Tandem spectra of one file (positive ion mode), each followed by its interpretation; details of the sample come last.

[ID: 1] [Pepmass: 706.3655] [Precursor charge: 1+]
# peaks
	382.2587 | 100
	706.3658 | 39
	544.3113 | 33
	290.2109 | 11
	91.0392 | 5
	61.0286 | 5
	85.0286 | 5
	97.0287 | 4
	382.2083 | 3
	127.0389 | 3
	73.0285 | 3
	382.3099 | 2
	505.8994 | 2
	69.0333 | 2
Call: Precursor loses C6H10O5 to 544.3113, C12H20O10 to 382.2587. Formula candidates: C33H56NO15+, score 0.79. Assuming C33H56NO15+: fragments: 544.3113 C27H46NO10+, 382.2587 C21H36NO5+, 290.2109 C18H28NO2+, 97.0287 C5H5O2+, 91.0392 C3H7O3+, 85.0286 C4H5O2+, 61.0286 C2H5O2+. Retention 4.5 min.

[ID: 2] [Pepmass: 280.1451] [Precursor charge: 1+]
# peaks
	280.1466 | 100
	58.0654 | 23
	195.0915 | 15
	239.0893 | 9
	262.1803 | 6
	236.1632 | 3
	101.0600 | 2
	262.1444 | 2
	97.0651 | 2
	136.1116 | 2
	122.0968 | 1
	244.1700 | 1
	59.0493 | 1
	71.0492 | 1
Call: Small ions: 136.1116 C9H14N+, 122.0968 C8H12N+, 97.0651 C6H9O+, 58.0654 C3H8N+. Retention 4.2 min.

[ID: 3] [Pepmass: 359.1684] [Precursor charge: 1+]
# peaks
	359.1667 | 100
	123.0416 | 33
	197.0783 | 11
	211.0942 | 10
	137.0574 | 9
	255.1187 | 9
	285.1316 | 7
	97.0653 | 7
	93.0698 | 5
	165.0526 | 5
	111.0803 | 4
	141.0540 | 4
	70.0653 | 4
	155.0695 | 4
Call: Small ions: 111.0803 C7H11O+, 97.0653 C6H9O+, 93.0698 C7H9+, 70.0653 C4H8N+. Retention 4.3 min.

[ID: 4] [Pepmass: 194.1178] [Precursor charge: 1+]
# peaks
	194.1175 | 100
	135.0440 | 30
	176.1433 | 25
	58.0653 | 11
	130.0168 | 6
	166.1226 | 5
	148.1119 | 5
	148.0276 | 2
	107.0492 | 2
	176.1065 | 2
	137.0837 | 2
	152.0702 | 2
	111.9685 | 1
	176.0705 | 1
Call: Likely formula C11H15NO2 ([M+H]+, ion C11H16NO2+). Retention 4.3 min.
Peak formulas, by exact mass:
  194.1175 C11H16NO2+ precursor
  176.1065 C11H14NO+ (H2O lost)
  166.1226 C10H16NO+ (CO lost)
  152.0702 C8H10NO2+ (C3H6 lost)
  148.1119 C10H14N+ (CH2O2 lost)
  135.0440 C8H7O2+ (C3H9N lost)
  107.0492 C7H7O+ (C4H9NO lost)
  58.0653 C3H8N+

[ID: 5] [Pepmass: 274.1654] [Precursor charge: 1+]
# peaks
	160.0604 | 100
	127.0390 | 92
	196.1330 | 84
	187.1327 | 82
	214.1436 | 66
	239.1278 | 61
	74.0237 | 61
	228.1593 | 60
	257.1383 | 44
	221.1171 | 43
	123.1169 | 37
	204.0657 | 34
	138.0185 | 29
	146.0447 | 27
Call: Likely formula C13H23NO5 ([M+H]+, ion C13H24NO5+). Retention 4.1 min.
Peak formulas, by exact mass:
  257.1383 C13H21O5+ (NH3 lost)
  239.1278 C13H19O4+ (H2O + NH3 lost)
  228.1593 C12H22NO3+ (CH2O2 lost)
  221.1171 C13H17O3+ (2 H2O + NH3 lost)
  214.1436 C11H20NO3+ (C2H4O2 lost)
  196.1330 C11H18NO2+ (C2H6O3 lost)
  187.1327 C10H19O3+ (C3H5NO2 lost)
  160.0604 C6H10NO4+
  146.0447 C5H8NO4+
  138.0185 C6H4NO3+
  127.0390 C6H7O3+
  123.1169 C9H15+
  74.0237 C2H4NO2+

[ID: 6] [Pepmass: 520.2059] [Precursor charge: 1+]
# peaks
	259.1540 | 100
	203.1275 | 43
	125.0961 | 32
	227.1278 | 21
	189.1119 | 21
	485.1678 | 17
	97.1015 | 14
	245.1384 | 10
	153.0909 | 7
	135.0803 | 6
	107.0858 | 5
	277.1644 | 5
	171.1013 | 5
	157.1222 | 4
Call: Likely formula C19H34O13S ([M+NH4]+, ion C19H38NO13S+). Retention 4.6 min.
Peak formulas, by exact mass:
  485.1678 C19H33O12S+ (H2O + NH3 lost)
  277.1644 C13H25O6+
  259.1540 C13H23O5+
  245.1384 C12H21O5+
  227.1278 C12H19O4+
  203.1275 C10H19O4+
  189.1119 C9H17O4+
  171.1013 C9H15O3+
  153.0909 C9H13O2+
  135.0803 C9H11O+
  107.0858 C8H11+
  97.1015 C7H13+
Candidates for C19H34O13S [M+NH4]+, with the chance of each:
  COC(=O)CCCCCCCC(=O)OCC(O)COC1OC(CS(=O)(=O)O)C(O)C(O)C1O (in silico) 0.15
  COC(=O)CCCCCCCC(=O)OCC(CO)OC1OC(CS(=O)(=O)O)C(O)C(O)C1O (in silico) 0.03
  none of these 0.82

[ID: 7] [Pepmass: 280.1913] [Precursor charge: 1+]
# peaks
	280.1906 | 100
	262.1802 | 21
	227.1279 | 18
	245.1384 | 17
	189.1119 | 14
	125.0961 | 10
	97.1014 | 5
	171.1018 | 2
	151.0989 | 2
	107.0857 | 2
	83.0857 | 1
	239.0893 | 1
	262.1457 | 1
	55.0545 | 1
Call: Best ion formula, uncertain: C16H26NO3+. Retention 4.4 min.

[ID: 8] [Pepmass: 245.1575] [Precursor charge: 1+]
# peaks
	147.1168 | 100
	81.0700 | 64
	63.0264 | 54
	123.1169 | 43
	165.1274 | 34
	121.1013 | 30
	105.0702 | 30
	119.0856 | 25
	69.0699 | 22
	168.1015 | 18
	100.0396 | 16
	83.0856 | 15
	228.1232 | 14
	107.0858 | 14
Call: Small ions: 123.1169 C9H15+, 83.0856 C6H11+, 81.0700 C6H9+, 69.0699 C5H9+. Retention 4.1 min.

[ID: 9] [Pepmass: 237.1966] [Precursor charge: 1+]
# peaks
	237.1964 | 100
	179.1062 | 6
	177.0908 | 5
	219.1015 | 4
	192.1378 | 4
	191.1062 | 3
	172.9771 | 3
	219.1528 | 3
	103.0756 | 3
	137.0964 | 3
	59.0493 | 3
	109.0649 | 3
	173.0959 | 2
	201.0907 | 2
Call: Precursor loses C2H7N to 192.1378. Small ions: 109.0649 C7H9O+, 59.0493 C3H7O+. Retention 4.5 min.

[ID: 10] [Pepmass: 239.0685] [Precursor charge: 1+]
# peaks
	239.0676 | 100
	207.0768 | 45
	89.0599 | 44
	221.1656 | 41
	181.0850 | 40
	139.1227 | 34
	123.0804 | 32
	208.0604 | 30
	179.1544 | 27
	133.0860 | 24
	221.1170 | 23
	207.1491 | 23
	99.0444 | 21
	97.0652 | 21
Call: Composition C10H16KO4+; not identified further. This ion alone may not settle the call. Retention 4.0 min.

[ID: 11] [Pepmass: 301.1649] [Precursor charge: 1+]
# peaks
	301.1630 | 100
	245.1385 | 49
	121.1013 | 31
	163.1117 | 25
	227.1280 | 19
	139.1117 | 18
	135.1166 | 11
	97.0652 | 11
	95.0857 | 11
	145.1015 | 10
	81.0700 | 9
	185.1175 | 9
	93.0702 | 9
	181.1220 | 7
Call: Precursor loses C6H10O5 to 139.1117. Formula candidates: C15H25O6+, score 0.85. If right, neutral C15H24O6, [M+H]+. Assuming C15H25O6+: assigned ions: 245.1385 C12H21O5+, 227.1280 C12H19O4+, 185.1175 C10H17O3+, 181.1220 C11H17O2+, 163.1117 C11H15O+, 145.1015 C11H13+, 139.1117 C9H15O+, 135.1166 C10H15+, 97.0652 C6H9O+, 95.0857 C7H11+, 93.0702 C7H9+, 81.0700 C6H9+. Retention 4.5 min.

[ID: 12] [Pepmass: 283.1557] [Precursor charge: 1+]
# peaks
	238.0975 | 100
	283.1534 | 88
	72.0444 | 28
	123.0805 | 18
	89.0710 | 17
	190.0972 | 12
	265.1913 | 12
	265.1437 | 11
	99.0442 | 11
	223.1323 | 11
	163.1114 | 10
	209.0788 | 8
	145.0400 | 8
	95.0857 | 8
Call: Precursor loses C2H7N to 238.0975. Formula candidates: C16H19N4O+, score 0.50. If right, neutral C16H18N4O, [M+H]+. Assuming C16H19N4O+: peaks explained: 238.0975 C14H12N3O+, 190.0972 C10H12N3O+, 163.1114 C11H15O+, 145.0400 C8H5N2O+, 95.0857 C7H11+, 89.0710 C3H9N2O+, 72.0444 C3H6NO+. Retention 4.5 min.

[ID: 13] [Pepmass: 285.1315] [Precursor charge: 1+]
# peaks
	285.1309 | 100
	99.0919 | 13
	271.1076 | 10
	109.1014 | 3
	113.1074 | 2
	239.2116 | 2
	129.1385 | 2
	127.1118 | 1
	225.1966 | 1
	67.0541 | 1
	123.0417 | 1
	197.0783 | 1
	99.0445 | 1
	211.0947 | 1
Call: Best ion formula, uncertain: C12H22NaO6+. This scan alone may not settle the call. Retention 4.4 min.

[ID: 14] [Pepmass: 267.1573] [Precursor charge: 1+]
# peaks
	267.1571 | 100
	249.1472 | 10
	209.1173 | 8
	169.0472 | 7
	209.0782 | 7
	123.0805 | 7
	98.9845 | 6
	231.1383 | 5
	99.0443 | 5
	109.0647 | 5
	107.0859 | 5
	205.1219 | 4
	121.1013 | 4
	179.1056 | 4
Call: Precursor loses H2O to 249.1472. Small ions: 109.0647 C7H9O+, 99.0443 C5H7O2+. Retention 4.3 min.

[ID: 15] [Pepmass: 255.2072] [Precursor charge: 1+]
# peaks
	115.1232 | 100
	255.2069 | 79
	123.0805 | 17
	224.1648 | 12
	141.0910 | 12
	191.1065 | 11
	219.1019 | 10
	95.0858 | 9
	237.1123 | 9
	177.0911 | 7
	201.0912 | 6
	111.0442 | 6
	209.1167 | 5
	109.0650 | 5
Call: Best ion formula, uncertain: C14H27N2O2+. Retention 4.1 min.
Peak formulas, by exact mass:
  255.2069 C14H27N2O2+ precursor
  224.1648 C13H22NO2+ (CH5N lost)
  141.0910 C8H13O2+
  115.1232 C6H15N2+
  111.0442 C6H7O2+
  109.0650 C7H9O+
  95.0858 C7H11+

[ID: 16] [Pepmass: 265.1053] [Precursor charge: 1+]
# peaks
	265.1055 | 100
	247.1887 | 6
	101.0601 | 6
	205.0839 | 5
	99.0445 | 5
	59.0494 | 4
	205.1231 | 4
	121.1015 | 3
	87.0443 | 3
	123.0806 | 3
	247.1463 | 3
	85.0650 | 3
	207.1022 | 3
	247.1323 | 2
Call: Best ion formula, uncertain: C12H18NaO5+. Retention 4.3 min.
Peak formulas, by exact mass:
  265.1055 C12H18NaO5+ precursor
  207.1022 C12H15O3+ (H3NaO2 lost)
  205.0839 C10H14NaO3+ (C2H4O2 lost)
  101.0601 C5H9O2+
  99.0445 C5H7O2+
  87.0443 C4H7O2+
  85.0650 C5H9O+
  59.0494 C3H7O+

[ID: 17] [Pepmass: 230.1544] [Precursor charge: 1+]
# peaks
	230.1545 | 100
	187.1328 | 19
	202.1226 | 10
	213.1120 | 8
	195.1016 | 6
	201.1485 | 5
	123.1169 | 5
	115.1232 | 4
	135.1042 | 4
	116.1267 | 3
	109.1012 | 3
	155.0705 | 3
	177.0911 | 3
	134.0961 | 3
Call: Best ion formula, uncertain: C15H20NO+. Retention 4.1 min.

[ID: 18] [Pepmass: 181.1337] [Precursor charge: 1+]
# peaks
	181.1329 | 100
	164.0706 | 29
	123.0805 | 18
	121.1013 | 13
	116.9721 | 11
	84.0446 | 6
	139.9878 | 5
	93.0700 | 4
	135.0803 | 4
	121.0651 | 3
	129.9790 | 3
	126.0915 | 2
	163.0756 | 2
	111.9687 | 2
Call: Best ion formula, uncertain: C10H17N2O+. Retention 4.2 min.
Peak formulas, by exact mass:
  181.1329 C10H17N2O+ precursor
  135.0803 C9H11O+ (CH6N2 lost)
  126.0915 C7H12NO+ (C3H5N lost)
  121.0651 C8H9O+ (C2H8N2 lost)
  93.0700 C7H9+ (C3H8N2O lost)
  84.0446 C4H6NO+ (C6H11N lost)

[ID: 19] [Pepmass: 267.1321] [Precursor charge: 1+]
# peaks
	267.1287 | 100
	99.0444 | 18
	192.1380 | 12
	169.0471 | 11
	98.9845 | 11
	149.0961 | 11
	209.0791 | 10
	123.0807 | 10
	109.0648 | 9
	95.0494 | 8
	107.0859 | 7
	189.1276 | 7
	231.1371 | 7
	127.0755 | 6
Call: Small ions: 149.0961 C10H13O+, 127.0755 C7H11O2+, 109.0648 C7H9O+, 107.0859 C8H11+, 99.0444 C5H7O2+, 95.0494 C6H7O+. Retention 4.1 min.

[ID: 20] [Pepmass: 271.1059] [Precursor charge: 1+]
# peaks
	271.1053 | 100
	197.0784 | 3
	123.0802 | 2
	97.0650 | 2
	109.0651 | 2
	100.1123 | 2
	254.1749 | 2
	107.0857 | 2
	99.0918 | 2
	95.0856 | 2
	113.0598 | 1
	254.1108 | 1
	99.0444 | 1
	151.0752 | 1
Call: Likely formula C13H16N2O3 ([M+Na]+, ion C13H16N2NaO3+). This ion alone may not settle the call. Retention 4.4 min.
Peak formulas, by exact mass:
  271.1053 C13H16N2NaO3+ precursor
  151.0752 C9H11O2+
  113.0598 C6H9O2+
  109.0651 C7H9O+
  107.0857 C8H11+
  99.0918 C5H11N2+
  99.0444 C5H7O2+
  97.0650 C6H9O+
  95.0856 C7H11+

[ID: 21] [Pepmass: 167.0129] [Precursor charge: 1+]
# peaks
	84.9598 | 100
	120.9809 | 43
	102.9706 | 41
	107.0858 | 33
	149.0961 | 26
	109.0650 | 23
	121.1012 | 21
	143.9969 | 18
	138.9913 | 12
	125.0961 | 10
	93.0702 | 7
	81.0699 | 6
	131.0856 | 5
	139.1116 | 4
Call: Probably not a sample metabolite as such: calcium adduct ion, CaC5H7N2O2+. Retention 4.4 min.

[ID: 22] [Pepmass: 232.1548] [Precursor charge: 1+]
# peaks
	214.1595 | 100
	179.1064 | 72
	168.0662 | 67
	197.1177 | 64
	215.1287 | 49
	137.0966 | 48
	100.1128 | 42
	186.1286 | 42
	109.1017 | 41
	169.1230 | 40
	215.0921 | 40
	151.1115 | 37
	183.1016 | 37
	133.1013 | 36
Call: Best ion formula, uncertain: C11H22NO4+. Retention 4.0 min.
Peak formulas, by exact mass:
  215.1287 C11H19O4+ (NH3 lost)
  197.1177 C11H17O3+ (H2O + NH3 lost)
  183.1016 C10H15O3+ (CH7NO lost)
  179.1064 C11H15O2+ (2 H2O + NH3 lost)
  169.1230 C10H17O2+ (CH5NO2 lost)
  151.1115 C10H15O+ (CH7NO3 lost)
  133.1013 C10H13+ (CH9NO4 lost)
  109.1017 C8H13+
  100.1128 C6H14N+

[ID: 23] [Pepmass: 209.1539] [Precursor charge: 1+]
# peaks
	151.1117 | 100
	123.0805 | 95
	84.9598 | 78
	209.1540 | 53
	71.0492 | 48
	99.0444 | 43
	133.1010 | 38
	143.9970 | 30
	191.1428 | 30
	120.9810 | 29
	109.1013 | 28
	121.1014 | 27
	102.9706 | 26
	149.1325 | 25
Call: Likely formula C13H20O2 ([M+H]+, ion C13H21O2+). Retention 4.5 min.
Peak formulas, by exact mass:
  209.1540 C13H21O2+ precursor
  191.1428 C13H19O+ (H2O lost)
  151.1117 C10H15O+ (C3H6O lost)
  149.1325 C11H17+ (C2H4O2 lost)
  133.1010 C10H13+ (C3H8O2 lost)
  109.1013 C8H13+
  99.0444 C5H7O2+
  71.0492 C4H7O+
Candidates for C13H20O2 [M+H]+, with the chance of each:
  CC(=O)C=CC12OC1(C)CCCC2(C)C 0.10
  CC(=O)C=CC1C(C)=CC(O)CC1(C)C 0.06
  none of these 0.84

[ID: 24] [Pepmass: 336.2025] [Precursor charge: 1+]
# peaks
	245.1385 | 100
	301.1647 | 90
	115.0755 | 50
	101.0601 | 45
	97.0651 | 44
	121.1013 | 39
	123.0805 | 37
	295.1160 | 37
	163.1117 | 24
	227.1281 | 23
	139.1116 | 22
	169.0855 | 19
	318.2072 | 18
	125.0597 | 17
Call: Likely formula C15H26O7 ([M+NH4]+, ion C15H30NO7+). This scan alone may not settle the call. Retention 4.5 min.
Peak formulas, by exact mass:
  301.1647 C15H25O6+ (H2O + NH3 lost)
  245.1385 C12H21O5+ (C3H9NO2 lost)
  227.1281 C12H19O4+
  169.0855 C9H13O3+
  163.1117 C11H15O+
  139.1116 C9H15O+
  125.0597 C7H9O2+
  115.0755 C6H11O2+
  101.0601 C5H9O2+
  97.0651 C6H9O+

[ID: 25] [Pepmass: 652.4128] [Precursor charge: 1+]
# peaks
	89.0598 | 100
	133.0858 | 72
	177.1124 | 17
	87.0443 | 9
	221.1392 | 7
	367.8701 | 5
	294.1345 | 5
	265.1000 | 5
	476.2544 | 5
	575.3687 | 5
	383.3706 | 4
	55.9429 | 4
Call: Likely HO-PEG14-OH, OCCOCCOCCOCCOCCOCCOCCOCCOCCOCCOCCOCCOCCOCCO (C28H58O15, [M+NH4]+). Class: Organooxygen compounds. Retention 4.3 min.
Peak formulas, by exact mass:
  294.1345 C15H20NO5+
  221.1392 C10H21O5+ from *CCOCCOCCOCCOCCO
  177.1124 C8H17O4+ from *CCOCCOCCOCCO
  133.0858 C6H13O3+ from *CCOCCOCCO
  89.0598 C4H9O2+ from *CCOCCO
  87.0443 C4H7O2+
Candidates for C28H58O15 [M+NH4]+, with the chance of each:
  HO-PEG14-OH, OCCOCCOCCOCCOCCOCCOCCOCCOCCOCCOCCOCCOCCOCCO 0.84
  none of these 0.16

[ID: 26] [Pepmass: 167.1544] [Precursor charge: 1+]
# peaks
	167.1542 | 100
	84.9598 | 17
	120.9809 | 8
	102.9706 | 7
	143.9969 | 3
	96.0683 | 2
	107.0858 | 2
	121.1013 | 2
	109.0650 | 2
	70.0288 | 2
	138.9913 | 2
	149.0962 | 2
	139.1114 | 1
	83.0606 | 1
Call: Likely inorganic or metal-containing ion. Retention 4.0 min.

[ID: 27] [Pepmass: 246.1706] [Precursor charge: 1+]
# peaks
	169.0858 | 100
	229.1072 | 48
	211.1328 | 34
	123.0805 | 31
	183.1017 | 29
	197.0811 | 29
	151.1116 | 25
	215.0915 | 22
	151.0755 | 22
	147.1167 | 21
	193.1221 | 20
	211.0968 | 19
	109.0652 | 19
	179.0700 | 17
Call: Likely formula C12H20O4 ([M+NH4]+, ion C12H24NO4+). Retention 4.0 min.
Peak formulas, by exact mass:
  211.1328 C12H19O3+ (H2O + NH3 lost)
  193.1221 C12H17O2+ (2 H2O + NH3 lost)
  183.1017 C10H15O3+ (C2H9NO lost)
  169.0858 C9H13O3+ (C3H11NO lost)
  151.1116 C10H15O+ (C2H9NO3 lost)
  151.0755 C9H11O2+ (C3H13NO2 lost)
  147.1167 C11H15+ (CH9NO4 lost)
  109.0652 C7H9O+

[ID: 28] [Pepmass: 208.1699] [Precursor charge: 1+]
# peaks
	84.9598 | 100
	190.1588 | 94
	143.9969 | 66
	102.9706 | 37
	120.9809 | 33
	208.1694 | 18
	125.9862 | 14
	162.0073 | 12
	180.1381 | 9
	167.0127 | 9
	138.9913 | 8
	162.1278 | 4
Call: Best ion formula, uncertain: C13H22NO+. The call may need more than this one scan. Some main peaks are unassigned, so the spectrum may be mixed. Retention 4.6 min.

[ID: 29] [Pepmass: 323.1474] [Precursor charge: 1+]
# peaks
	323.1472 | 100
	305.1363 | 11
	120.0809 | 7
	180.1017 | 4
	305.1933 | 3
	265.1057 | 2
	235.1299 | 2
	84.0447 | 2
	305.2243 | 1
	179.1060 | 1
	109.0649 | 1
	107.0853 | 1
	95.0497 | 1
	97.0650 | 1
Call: Precursor loses H2O to 305.1363. Small ions: 120.0809 C8H10N+, 109.0649 C7H9O+, 107.0853 C8H11+, 97.0650 C6H9O+, 95.0497 C6H7O+, 84.0447 C4H6NO+. Commonly read as 120.0809 (phenylalanine immonium), though other structures fit. Retention 4.2 min.

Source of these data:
Listed for the study as a whole: environmental samples, Synechococcus
MS platform: Q Exactive
Material: Synechococcus algae extract only
Method: positive mode, Q Exactive, MS2 DDA
Dataset: DOM LCMS Interlab Ring Trial - Lab 2
